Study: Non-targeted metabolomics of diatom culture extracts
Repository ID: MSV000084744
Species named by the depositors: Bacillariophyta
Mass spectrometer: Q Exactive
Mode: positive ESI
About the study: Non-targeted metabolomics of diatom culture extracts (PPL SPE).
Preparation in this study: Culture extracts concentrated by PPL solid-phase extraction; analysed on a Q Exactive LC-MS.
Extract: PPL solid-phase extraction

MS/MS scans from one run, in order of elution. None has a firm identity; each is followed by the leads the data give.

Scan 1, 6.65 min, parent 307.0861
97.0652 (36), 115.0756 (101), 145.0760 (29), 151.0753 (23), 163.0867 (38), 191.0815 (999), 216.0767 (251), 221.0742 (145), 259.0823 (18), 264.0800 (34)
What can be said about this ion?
Likely formula C13H14N4O3S ([M+H]+, ion C13H15N4O3S+). Estimated probability 0.82.
Peaks: 115.0756: C6H11O2+ | 191.0815: C10H11N2O2+ | 216.0767: C11H10N3O2+ | 221.0742: C11H13N2OS+

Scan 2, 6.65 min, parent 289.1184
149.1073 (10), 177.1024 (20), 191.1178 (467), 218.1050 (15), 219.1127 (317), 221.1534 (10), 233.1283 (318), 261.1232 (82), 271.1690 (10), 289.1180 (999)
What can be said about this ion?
Best ion formula, uncertain: C15H17N2O4+. Estimated probability 0.80.
Peaks: 177.1024: C10H13N2O+ | 191.1178: C11H15N2O+ | 219.1127: C12H15N2O2+ | 233.1283: C13H17N2O2+ | 261.1232: C14H17N2O3+ | 289.1180: C15H17N2O4+ precursor

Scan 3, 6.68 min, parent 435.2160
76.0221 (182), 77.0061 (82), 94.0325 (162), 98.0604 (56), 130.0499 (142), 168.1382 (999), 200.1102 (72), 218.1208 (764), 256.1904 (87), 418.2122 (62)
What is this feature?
By mass alone: 168.1382 C10H18NO+, 130.0499 C5H8NO3+, 98.0604 C5H8NO+. Tentative formulas, best first: C19H35N2O7S+ (score 0.42, explains 86%).

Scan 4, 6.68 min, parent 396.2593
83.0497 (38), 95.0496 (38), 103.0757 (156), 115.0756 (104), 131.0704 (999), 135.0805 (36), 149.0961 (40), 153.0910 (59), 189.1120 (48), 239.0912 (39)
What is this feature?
Best ion formula, uncertain: C18H38NO8+. Estimated probability 0.65.
Peaks: 103.0757: C5H11O2+ | 115.0756: C6H11O2+ | 131.0704: C6H11O3+ | 153.0910: C9H13O2+ | 189.1120: C9H17O4+

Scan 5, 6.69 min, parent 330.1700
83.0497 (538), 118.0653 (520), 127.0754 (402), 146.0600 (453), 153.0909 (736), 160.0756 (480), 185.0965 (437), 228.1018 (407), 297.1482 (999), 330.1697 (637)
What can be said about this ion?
Likely formula C19H23NO4 ([M+H]+, ion C19H24NO4+). Estimated probability 0.85.
Peaks: 83.0497: C5H7O+ | 118.0653: C8H8N+ | 127.0754: C7H11O2+ | 146.0600: C9H8NO+ | 153.0909: C9H13O2+ | 160.0756: C10H10NO+ | 185.0965: C13H13O+ | 228.1018: C14H14NO2+ | 330.1697: C19H24NO4+ precursor

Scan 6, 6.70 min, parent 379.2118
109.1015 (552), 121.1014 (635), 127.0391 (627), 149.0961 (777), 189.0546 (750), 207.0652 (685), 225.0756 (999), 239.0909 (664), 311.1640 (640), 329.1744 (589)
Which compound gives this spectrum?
Best ion formula, uncertain: C21H31O6+. Estimated probability 0.84.
Peaks: 109.1015: C8H13+ | 127.0391: C6H7O3+ | 189.0546: C11H9O3+ | 207.0652: C11H11O4+ | 225.0756: C11H13O5+ | 239.0909: C12H15O5+ | 311.1640: C20H23O3+ | 329.1744: C20H25O4+

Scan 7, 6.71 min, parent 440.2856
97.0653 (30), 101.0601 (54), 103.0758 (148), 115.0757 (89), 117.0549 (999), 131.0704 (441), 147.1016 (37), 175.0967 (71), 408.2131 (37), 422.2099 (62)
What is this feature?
Likely formula C20H38O9 ([M+NH4]+, ion C20H42NO9+). Estimated probability 0.88.
Peaks: 101.0601: C5H9O2+ | 103.0758: C5H11O2+ | 115.0757: C6H11O2+ | 117.0549: C5H9O3+ | 131.0704: C6H11O3+ | 175.0967: C8H15O4+

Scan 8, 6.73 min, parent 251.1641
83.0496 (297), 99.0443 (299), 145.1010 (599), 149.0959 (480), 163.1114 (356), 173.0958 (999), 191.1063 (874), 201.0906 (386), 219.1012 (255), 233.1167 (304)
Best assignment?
Likely formula C15H22O3 ([M+H]+, ion C15H23O3+). Estimated probability 0.81.
Peaks: 83.0496: C5H7O+ | 99.0443: C5H7O2+ | 163.1114: C11H15O+ | 173.0958: C12H13O+ | 191.1063: C12H15O2+

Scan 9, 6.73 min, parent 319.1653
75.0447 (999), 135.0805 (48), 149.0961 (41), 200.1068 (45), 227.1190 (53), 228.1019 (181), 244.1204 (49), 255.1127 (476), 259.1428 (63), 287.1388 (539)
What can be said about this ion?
Likely formula C17H22N2O4 ([M+H]+, ion C17H23N2O4+). Estimated probability 0.86.
Peaks: 75.0447: C3H7O2+ | 200.1068: C13H14NO+ | 228.1019: C14H14NO2+ | 255.1127: C15H15N2O2+ | 287.1388: C16H19N2O3+

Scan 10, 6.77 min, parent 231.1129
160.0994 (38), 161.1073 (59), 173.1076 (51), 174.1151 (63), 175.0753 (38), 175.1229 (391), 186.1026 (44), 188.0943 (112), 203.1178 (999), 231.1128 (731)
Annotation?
Likely formula C13H14N2O2 ([M+H]+, ion C13H15N2O2+). Estimated probability 0.86.
Peaks: 161.1073: C10H13N2+ | 173.1076: C11H13N2+ | 175.1229: C11H15N2+ | 188.0943: C11H12N2O+• | 203.1178: C12H15N2O+ | 231.1128: C13H15N2O2+ precursor

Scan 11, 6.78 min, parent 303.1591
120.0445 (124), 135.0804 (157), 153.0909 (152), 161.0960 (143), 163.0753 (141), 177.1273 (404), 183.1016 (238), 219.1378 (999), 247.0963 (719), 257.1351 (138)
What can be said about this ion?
Likely formula C18H22O4 ([M+H]+, ion C18H23O4+). Estimated probability 0.85.
Peaks: 153.0909: C9H13O2+ | 161.0960: C11H13O+ | 163.0753: C10H11O2+ | 177.1273: C12H17O+ | 183.1016: C10H15O3+ | 219.1378: C14H19O2+ | 247.0963: C14H15O4+

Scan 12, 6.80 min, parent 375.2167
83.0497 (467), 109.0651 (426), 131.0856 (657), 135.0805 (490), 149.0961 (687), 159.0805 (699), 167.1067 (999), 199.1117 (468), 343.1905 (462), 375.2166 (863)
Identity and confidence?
Likely formula C22H30O5 ([M+H]+, ion C22H31O5+). Estimated probability 0.80.
Peaks: 83.0497: C5H7O+ | 109.0651: C7H9O+ | 131.0856: C10H11+ | 159.0805: C11H11O+ | 167.1067: C10H15O2+ | 199.1117: C14H15O+ | 343.1905: C21H27O4+ | 375.2166: C22H31O5+ precursor

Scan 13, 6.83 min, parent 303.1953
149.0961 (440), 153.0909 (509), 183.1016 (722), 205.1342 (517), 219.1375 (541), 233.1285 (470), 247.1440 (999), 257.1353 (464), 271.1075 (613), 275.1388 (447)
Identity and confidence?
Best ion formula, uncertain: C19H27O3+. Estimated probability 0.78.
Peaks: 153.0909: C9H13O2+ | 183.1016: C10H15O3+ | 219.1375: C14H19O2+

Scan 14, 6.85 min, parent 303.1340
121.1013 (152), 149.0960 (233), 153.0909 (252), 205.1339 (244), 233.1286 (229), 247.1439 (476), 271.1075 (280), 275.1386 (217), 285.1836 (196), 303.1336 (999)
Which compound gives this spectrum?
Best ion formula, uncertain: C16H19N2O4+. This spectrum alone may not be enough to confirm it. Estimated probability 0.66.
Peaks: 153.0909: C9H13O2+ | 205.1339: C12H17N2O+ | 233.1286: C13H17N2O2+ | 247.1439: C14H19N2O2+ | 271.1075: C15H15N2O3+ | 275.1386: C15H19N2O3+ | 303.1336: C16H19N2O4+ precursor

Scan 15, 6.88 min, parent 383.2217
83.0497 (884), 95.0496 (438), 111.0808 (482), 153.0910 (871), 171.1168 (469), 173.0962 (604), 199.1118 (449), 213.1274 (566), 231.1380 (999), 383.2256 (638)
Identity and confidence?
By mass alone: 171.1168 C13H15+, 153.0910 C9H13O2+, 111.0808 C7H11O+, 95.0496 C6H7O+.
